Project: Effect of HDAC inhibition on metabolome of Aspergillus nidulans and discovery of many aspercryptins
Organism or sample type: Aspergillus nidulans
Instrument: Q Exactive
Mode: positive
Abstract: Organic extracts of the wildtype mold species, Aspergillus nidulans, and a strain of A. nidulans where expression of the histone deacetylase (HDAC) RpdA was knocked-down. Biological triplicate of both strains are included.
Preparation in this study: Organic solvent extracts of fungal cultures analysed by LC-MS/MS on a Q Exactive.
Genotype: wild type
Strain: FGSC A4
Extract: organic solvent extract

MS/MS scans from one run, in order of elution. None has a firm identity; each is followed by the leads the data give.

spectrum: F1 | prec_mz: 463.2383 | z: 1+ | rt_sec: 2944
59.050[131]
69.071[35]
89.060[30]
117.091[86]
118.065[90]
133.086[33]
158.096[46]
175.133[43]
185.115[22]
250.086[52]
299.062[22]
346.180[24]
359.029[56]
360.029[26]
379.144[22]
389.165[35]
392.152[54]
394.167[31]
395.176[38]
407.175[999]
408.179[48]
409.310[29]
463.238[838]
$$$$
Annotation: Losses from the precursor: C4H8 to 407.175. By mass alone: 118.065 C8H8N+, 117.091 C6H13O2+, 59.050 C3H7O+. Tentative formulas, best first: C23H35N4O4S+, score 0.16.

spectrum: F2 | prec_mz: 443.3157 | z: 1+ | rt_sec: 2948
57.071[54] [C4H9+]
69.071[350] [C5H9+]
81.070[175] [C6H9+]
83.086[224] [C6H11+]
95.086[101] [C7H11+]
100.112[999]
101.071[134]
101.116[84]
105.034[78] [C7H5O+]
109.101[61] [C8H13+]
113.096[55] [C7H13O+]
123.117[55] [C9H15+]
125.133[90] [C9H17+]
133.101[54] [C10H13+]
163.075[181] [C10H11O2+]
163.148[55] [C12H19+]
165.164[68] [C12H21+]
173.096[70] [C12H13O+]
185.096[62] [C13H13O+]
187.075[122] [C12H11O2+]
191.107[63] [C12H15O2+]
255.174[53] [C18H23O+]
265.158[71]
283.169[177] [C19H23O2+]
301.180[114] [C19H25O3+]
316.166[77]
353.284[160] [C25H37O+ (C3H6O3 lost)]
365.284[99] [C26H37O+ (C2H6O3 lost)]
379.300[84] [C27H39O+ (CH2O2 + H2O lost)]
381.279[74] [C26H37O2+ (C2H6O2 lost)]
389.284[72] [C28H37O+ (3 H2O lost)]
397.310[80] [C27H41O2+ (CH2O2 lost)]
407.294[524] [C28H39O2+ (2 H2O lost)]
408.297[57]
425.305[407] [C28H41O3+ (H2O lost)]
443.315[232] [precursor]
$$$$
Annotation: Likely formula C28H42O4 ([M+H]+, ion C28H43O4+).

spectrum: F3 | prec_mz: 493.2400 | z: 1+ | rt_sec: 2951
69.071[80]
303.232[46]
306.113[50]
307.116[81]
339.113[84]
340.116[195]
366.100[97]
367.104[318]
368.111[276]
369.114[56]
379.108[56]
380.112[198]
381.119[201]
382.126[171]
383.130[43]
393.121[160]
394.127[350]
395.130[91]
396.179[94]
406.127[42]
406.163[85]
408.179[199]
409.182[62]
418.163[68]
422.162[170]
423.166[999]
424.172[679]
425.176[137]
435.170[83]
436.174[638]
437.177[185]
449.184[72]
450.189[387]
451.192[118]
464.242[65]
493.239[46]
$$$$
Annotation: Best ion formula, uncertain: C32H31N2O3+. What was isolated is the M+2 isotope of that ion.

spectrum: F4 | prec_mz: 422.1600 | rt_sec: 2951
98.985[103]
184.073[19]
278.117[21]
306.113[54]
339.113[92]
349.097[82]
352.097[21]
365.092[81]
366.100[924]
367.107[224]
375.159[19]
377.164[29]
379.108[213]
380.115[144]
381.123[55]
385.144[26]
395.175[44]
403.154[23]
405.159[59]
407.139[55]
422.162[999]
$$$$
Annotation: Losses from the precursor: C3H6 to 380.115. Tentative formulas, best first: C24H24NO6+, score 0.71. If right, neutral C24H23NO6, [M+H]+. If C24H24NO6+: fragments: 380.115 C21H18NO6+, 366.100 C20H16NO6+, 306.113 C19H16NO3+.

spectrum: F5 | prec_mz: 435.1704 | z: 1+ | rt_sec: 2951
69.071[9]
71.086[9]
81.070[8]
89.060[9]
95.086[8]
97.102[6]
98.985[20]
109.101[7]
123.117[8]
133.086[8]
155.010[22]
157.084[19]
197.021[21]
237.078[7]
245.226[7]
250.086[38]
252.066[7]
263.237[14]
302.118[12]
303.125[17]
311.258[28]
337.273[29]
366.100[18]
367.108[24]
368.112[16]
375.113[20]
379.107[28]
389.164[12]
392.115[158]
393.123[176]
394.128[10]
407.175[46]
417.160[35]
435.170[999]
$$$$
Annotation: Losses from the precursor: H2O to 417.160, CO to 407.175, C4H8 to 379.107, C5H8 to 367.108. By mass alone: 89.060 C4H9O2+, 71.086 C5H11+.

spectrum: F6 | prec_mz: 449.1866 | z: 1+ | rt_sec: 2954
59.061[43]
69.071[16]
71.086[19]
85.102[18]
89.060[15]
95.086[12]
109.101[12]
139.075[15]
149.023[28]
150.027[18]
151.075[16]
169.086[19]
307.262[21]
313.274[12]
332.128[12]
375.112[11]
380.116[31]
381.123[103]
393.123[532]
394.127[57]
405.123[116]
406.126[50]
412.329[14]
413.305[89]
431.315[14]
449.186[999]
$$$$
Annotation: By mass alone: 59.061 C2H7N2+. Tentative formulas, best first: C29H25N2O3+, score 0.40.

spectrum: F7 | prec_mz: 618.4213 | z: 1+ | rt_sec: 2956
82.066[29]
85.029[27]
89.060[26]
94.066[26]
98.097[21]
108.081[29]
120.081[134] [C8H10N+]
121.065[21]
126.092[351] [C7H12NO+]
138.091[999] [C8H12NO+]
139.095[20]
156.102[180] [C8H14NO2+]
282.279[26]
300.289[52] [C18H38NO2+]
310.273[27]
364.321[28]
390.337[39]
402.337[117]
408.347[139] [C25H46NO3+]
420.347[113] [C26H46NO3+]
422.363[35]
438.358[504] [C26H48NO4+]
439.361[38]
547.347[64]
$$$$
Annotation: Probably HexCer 26:2;O4, C32H59NO10, as [M+H]+.

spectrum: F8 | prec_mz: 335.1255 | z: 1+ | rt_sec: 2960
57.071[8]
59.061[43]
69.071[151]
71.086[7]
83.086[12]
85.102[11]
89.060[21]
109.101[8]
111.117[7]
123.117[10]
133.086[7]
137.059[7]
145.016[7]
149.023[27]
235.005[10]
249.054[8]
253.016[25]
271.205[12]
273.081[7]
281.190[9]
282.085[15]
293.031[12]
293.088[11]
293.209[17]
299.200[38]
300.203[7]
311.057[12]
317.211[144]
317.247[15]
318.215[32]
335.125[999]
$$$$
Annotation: By mass alone: 123.117 C9H15+, 109.101 C8H13+, 89.060 C4H9O2+, 85.102 C6H13+, 83.086 C6H11+, 69.071 C5H9+, 59.061 C2H7N2+, 57.071 C4H9+.

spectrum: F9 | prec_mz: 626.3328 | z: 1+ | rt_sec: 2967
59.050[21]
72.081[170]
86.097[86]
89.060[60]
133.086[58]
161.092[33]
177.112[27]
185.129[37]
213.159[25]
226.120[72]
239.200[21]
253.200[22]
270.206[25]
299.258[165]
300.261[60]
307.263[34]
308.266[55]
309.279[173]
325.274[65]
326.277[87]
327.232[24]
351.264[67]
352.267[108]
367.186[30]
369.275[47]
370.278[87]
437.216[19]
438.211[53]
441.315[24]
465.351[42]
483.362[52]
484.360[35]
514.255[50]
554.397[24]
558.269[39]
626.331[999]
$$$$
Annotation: By mass alone: 161.092 C6H13N2O3+, 133.086 C6H13O3+, 89.060 C4H9O2+, 86.097 C5H12N+, 72.081 C4H10N+, 59.050 C3H7O+.

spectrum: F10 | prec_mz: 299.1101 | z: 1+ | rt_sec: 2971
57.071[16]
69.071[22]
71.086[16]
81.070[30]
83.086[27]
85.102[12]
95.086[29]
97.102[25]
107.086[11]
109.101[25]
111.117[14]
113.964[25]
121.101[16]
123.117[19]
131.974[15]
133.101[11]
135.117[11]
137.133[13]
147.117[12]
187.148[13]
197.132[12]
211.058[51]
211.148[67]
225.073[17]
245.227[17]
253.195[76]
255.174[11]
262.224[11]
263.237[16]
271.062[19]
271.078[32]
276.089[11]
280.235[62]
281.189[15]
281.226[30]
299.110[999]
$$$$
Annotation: Ion formula C12H20NaO7+; adduct and structure open. This scan alone may not settle the call.

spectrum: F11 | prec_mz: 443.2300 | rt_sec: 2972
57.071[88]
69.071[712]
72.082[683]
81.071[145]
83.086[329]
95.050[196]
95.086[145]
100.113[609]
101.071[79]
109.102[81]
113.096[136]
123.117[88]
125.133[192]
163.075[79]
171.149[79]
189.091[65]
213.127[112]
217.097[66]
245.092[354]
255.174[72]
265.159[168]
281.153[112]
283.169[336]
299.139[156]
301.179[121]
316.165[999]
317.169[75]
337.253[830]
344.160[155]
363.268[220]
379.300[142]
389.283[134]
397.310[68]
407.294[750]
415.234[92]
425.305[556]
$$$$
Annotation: By mass alone: 125.133 C9H17+, 123.117 C9H15+, 113.096 C7H13O+, 109.102 C8H13+, 101.071 C4H9N2O+, 100.113 C6H14N+, 95.086 C7H11+, 95.050 C6H7O+, 83.086 C6H11+, 81.071 C6H9+, 72.082 C4H10N+, 69.071 C5H9+, 57.071 C4H9+.

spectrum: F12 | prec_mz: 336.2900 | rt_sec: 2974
57.071[43] [C4H9+]
59.061[70]
60.045[232] [C2H6NO+]
60.082[44] [C3H10N+]
69.071[187] [C5H9+]
79.055[63] [C6H7+]
81.070[60] [C6H9+]
83.086[85] [C6H11+]
85.102[41] [C6H13+]
89.060[42]
95.086[45] [C7H11+]
96.081[77] [C6H10N+]
97.065[45] [C6H9O+]
97.102[72] [C7H13+]
98.060[60] [C5H8NO+]
102.055[52] [C4H8NO2+]
105.070[62] [C8H9+]
111.117[58] [C8H15+]
119.086[69] [C9H11+]
126.092[42] [C7H12NO+]
133.101[91] [C10H13+]
135.117[40] [C10H15+]
138.091[55] [C8H12NO+]
147.117[73] [C11H15+]
149.023[45]
151.096[45]
156.102[197] [C8H14NO2+]
161.132[48] [C12H17+]
259.242[276] [C19H31+ (C2H7NO2 lost)]
276.268[999] [C19H34N+ (C2H4O2 lost)]
277.253[66] [C19H33O+ (C2H5NO lost)]
277.272[49]
294.279[59] [C19H36NO+ (C2H2O lost)]
318.214[71]
318.279[89] [C21H36NO+ (H2O lost)]
336.290[47] [precursor]
$$$$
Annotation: Ion formula C21H38NO2+; adduct and structure open.
Chance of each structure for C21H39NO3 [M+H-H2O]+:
  CCCCCCCCCCCCCC1=C(C(O)C(CO)NC(C)=O)C1 (0.13)
  something else (0.87)

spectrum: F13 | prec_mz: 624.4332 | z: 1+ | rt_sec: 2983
72.082[830] [C4H10N+]
86.097[415] [C5H12N+]
89.060[179]
133.086[195]
161.092[195] [C6H13N2O3+]
185.129[259] [C9H17N2O2+]
185.165[81] [C10H21N2O+]
213.160[166] [C11H21N2O2+]
245.226[80] [C18H29+]
252.196[175] [C15H26NO2+]
270.206[185] [C15H28NO3+]
274.176[84] [C12H24N3O4+]
284.197[76] [C14H26N3O3+]
299.258[203] [C18H35O3+]
307.263[424] [C20H35O2+]
323.257[82]
323.270[104] [C19H35N2O2+]
324.261[188] [C13H34N5O4+]
325.274[999] [C20H37O3+]
341.244[76] [C18H33N2O4+]
351.264[988] [C20H35N2O3+]
358.271[69] [C18H36N3O4+]
369.275[644]
412.281[81] [C21H38N3O5+]
412.316[92] [C22H42N3O4+]
440.312[155] [C23H42N3O5+]
454.328[68] [C24H44N3O5+]
464.348[259] [C26H46N3O4+]
466.327[76] [C25H44N3O5+]
480.343[80] [C26H46N3O5+]
482.359[420] [C26H48N3O5+]
483.355[114] [C25H47N4O5+]
511.350[72] [C26H47N4O6+]
553.396[143] [C29H53N4O6+ (C3H5NO lost)]
579.411[82] [C31H55N4O6+ (CH3NO lost)]
596.438[65] [C31H58N5O6+ (CO lost)]
$$$$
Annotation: [M+H]+ of C32H57N5O7; a weak lead is emericellamide F, CCCCCCCCC(C)C1CC(=O)NCC(=O)NC(C(C)C)C(=O)NC(CC(C)C)C(=O)NC(C)C(=O)NC(C)C(=O)O1 or something close to it. Class: Peptidomimetics.
Chance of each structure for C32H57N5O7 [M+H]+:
  emericellamide F, CCCCCCCCC(C)C1CC(=O)NCC(=O)NC(C(C)C)C(=O)NC(CC(C)C)C(=O)NC(C)C(=O)NC(C)C(=O)O1 (0.24)
  emericellamide E, CCCCCCCCCC1OC(=O)C(C)NC(=O)C(C)NC(=O)C(CC(C)C)NC(=O)C(C(C)C)NC(=O)CNC(=O)C1C (0.11)
  something else (0.65)

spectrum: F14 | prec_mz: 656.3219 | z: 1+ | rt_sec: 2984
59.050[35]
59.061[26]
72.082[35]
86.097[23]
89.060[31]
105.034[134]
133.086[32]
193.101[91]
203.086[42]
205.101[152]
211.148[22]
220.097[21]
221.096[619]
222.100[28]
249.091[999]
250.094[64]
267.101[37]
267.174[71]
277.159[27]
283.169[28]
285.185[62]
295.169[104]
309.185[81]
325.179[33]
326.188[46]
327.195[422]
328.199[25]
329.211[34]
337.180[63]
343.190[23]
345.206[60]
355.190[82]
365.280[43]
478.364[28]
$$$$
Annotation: Tentative formulas, best first: C39H46NO8+, score 0.36.

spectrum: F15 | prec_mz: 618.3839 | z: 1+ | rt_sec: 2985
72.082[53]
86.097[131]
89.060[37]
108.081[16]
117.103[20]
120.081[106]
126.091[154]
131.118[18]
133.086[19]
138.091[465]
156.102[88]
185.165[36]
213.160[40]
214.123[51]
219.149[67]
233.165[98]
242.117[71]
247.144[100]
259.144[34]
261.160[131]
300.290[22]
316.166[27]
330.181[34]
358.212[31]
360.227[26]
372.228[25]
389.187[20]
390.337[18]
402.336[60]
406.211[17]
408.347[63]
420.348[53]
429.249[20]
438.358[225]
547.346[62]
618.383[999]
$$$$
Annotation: By mass alone: 126.091 C7H12NO+, 120.081 C8H10N+, 89.060 C4H9O2+, 86.097 C5H12N+, 72.082 C4H10N+.

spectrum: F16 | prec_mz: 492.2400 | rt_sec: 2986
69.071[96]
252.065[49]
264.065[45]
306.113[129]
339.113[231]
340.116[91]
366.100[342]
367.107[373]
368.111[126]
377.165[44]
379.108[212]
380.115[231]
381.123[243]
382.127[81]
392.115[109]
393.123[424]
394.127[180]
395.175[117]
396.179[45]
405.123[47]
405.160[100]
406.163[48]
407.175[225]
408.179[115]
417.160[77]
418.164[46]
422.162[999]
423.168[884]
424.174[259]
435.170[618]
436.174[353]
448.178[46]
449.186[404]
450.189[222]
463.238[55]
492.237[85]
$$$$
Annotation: By mass alone: 69.071 C5H9+. Tentative formulas, best first: C29H34NO6+, score 0.15.
